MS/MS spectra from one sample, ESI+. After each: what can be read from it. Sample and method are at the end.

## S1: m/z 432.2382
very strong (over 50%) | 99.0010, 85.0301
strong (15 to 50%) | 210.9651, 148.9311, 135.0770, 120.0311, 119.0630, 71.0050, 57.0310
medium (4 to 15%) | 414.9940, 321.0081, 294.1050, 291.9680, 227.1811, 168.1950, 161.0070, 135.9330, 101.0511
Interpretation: Ion formula probably C24H34NO6+. Some main peaks are unassigned, so the spectrum may be mixed. Retention time: 3.0 min.

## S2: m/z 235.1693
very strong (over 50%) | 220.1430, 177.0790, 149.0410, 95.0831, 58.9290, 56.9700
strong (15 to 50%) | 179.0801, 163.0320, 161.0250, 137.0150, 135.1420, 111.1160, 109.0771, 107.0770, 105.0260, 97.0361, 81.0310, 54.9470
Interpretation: Ion formula probably C15H23O2+. Some main peaks are unassigned, so the spectrum may be mixed. Retention time: 3.0 min.

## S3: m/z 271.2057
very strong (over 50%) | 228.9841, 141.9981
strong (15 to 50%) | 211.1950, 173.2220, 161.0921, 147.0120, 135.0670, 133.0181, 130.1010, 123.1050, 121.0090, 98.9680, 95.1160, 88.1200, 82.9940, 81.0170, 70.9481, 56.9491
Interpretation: Ion formula probably C19H27O+. This ion alone may not settle the call. Some main peaks are unassigned, so the spectrum may be mixed. Retention time: 3.0 min.

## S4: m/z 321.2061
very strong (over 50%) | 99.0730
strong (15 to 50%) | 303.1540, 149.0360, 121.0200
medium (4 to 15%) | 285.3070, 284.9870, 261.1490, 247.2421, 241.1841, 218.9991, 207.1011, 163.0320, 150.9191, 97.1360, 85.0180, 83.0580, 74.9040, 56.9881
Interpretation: Ion formula probably C19H29O4+. This spectrum alone may not be enough to confirm it. Some main peaks are unassigned, so the spectrum may be mixed. Retention time: 3.0 min.

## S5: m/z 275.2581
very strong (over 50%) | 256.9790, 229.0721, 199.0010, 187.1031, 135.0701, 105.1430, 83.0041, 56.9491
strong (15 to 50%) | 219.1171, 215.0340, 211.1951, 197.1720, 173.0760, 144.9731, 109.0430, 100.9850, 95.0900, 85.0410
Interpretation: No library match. Formula: undetermined. Retention time: 3.0 min.

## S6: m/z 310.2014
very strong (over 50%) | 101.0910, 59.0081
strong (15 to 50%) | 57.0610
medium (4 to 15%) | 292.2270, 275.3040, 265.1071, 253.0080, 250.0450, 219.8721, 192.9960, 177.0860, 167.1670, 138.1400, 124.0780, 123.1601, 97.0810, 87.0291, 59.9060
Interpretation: Ion formula probably C17H28NO4+. Some main peaks are unassigned, so the spectrum may be mixed. Retention time: 3.0 min.

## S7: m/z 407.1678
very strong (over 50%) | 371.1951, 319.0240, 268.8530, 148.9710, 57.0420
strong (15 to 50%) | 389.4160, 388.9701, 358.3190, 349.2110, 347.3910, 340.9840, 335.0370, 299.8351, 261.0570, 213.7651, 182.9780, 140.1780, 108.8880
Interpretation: Ion formula probably C19H28NaO8+. Retention time: 3.0 min.

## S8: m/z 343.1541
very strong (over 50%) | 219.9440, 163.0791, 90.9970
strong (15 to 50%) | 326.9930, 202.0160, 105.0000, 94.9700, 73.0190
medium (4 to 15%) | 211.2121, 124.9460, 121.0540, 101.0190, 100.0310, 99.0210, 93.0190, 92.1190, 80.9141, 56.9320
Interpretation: Ion formula probably C20H23O5+. Some main peaks are unassigned, so the spectrum may be mixed. Retention time: 3.0 min.

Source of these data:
Sample origin: Homo sapiens
MS platform: Orbitrap Eclipse
Study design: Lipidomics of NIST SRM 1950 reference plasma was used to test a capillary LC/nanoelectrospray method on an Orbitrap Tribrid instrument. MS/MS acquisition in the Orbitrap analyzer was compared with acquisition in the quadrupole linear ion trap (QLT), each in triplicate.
Method: MS/MS in quadrupole linear ion trap
Material: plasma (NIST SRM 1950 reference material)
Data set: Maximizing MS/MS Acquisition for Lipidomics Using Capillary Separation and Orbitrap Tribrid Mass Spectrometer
Keywords: lipidomics, nanoLC, tribrid instrument
